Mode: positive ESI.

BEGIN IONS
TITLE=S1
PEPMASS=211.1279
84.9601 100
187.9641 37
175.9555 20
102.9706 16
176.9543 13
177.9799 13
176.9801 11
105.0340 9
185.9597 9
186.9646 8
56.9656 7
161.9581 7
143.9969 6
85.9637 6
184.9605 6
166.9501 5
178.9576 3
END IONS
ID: Reads as inorganic or metal-containing ion. Retention 3.4 min.

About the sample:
Acquired on: Q Exactive Plus
State: OK
Extract: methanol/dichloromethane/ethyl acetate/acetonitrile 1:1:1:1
Setting: city: Broken Arrow
Material: backyard soil
Method: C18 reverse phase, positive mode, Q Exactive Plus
Dataset: Universtiy of Oklahoma USA soils 2019
